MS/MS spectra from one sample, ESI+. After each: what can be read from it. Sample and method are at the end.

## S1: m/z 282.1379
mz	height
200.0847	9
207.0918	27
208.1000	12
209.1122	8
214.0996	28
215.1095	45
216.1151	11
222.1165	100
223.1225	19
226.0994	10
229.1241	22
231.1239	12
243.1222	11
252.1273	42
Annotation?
Precursor loses CH2O to 252.1273, C2H4O2 to 222.1165. No confident formula. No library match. Retention 498 s.

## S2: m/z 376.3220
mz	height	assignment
93.0704	7	C7H9+
97.0640	14
109.0678	7
109.1023	12	C8H13+
111.0439	7	C6H7O2+
119.0862	11	C9H11+
121.0658	100	C8H9O+
122.0703	7
123.0829	8
123.1206	8
125.0971	6	C8H13O+
137.1014	7
138.0915	11	C8H12NO+
319.1906	7
What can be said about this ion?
Tentatively N-[2-(4-hydroxyphenyl)ethyl]hexadecanamide, CCCCCCCCCCCCCCCC(=O)NCCc1ccc(O)cc1 or a related isomer (C24H41NO2, [M+H]+). (p = 0.59). Retention 514 s.
Structure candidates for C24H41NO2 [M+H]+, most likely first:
  N-[2-(4-hydroxyphenyl)ethyl]hexadecanamide, CCCCCCCCCCCCCCCC(=O)NCCc1ccc(O)cc1: 0.17
  CCCCCCCCCCCCCCCC(=O)NCCc1cccc(O)c1 (in silico): 0.04
  other: 0.79

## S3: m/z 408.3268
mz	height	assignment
93.0708	15	C7H9+
95.0875	14	C7H11+
105.0707	100	C8H9+
106.0747	9
107.0848	13
121.1029	12	C9H13+
122.0983	16	C8H12N+
123.0440	13
123.1179	10	C9H15+
133.1029	12	C10H13+
179.0673	13
181.0842	9
209.0799	15
237.1086	16
Identity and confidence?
A weak lead: FA 20:4 amide of phenethylamine, C28H41NO, [M+H]+. (p = 0.58). Retention 540 s.

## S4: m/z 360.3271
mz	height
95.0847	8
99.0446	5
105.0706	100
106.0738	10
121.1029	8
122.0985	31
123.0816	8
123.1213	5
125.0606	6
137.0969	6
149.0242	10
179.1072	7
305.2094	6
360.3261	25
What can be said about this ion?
Candidate ion formulas, none certain: C24H42NO+ 0.71. Top candidate: [M+H]+ of C24H41NO. If C24H42NO+: fragment formulas: 137.0969 C9H13O+, 123.0816 C8H11O+, 122.0985 C8H12N+, 121.1029 C9H13+, 105.0706 C8H9+. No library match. Retention 560 s.

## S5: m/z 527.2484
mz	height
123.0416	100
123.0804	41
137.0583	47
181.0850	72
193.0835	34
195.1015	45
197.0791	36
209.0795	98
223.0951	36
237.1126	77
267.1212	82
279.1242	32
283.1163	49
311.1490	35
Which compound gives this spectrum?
No confident formula. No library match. Retention 631 s.

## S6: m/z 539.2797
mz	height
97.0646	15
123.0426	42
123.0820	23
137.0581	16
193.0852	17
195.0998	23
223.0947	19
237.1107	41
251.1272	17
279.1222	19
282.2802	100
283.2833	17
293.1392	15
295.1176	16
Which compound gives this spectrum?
Small ions: 123.0820 C8H11O+. No confident formula. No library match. Retention 660 s.

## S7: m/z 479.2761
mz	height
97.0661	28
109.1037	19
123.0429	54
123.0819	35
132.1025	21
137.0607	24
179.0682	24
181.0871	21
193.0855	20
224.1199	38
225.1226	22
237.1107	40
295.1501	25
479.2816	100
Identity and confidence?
Small ions: 97.0661 C6H9O+. No confident formula. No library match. Retention 677 s.

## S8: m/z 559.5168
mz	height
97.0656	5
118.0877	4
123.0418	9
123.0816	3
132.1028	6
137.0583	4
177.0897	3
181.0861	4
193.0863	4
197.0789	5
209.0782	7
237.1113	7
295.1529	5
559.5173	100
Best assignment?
Composition C34H68N2NaO2+; not identified further. This ion alone may not settle the call. Retention 707 s.

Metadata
Source given for the study: Homo sapiens
Instrument: maXis
Run details: extract: ethanol; method: C18 RP-UHPLC, positive polarity, Bruker maXis Impact; material: pork.salami
Project: CIAO C18-LC-MS/MS Positive Polarity
MassIVE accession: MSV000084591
